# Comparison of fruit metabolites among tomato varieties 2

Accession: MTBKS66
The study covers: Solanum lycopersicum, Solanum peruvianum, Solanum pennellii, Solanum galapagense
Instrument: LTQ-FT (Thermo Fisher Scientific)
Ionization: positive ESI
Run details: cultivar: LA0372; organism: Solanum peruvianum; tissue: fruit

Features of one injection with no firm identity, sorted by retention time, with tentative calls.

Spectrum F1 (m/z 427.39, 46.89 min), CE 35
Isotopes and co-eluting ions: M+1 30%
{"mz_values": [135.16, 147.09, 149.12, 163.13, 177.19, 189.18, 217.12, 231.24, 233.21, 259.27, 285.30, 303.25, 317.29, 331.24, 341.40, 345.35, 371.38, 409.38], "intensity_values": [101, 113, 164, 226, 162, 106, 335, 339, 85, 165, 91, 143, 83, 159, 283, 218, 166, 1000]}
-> Best ion formula, uncertain: C30H51O+.

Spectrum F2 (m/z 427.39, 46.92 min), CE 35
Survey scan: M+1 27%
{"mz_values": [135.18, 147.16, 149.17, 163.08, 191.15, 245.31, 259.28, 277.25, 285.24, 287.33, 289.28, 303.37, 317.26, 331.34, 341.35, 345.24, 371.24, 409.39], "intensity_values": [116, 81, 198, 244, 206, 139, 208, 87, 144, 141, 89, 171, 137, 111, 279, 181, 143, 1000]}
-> Best ion formula, uncertain: C30H51O+. A better scan would help confirm this.

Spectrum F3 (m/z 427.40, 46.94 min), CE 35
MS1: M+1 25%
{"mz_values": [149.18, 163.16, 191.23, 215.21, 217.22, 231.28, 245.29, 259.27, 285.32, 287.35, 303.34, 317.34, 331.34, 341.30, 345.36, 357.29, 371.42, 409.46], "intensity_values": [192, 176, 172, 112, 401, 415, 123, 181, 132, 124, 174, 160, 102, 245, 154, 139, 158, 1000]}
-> Best ion formula, uncertain: C30H51O+. A better scan would help confirm this.
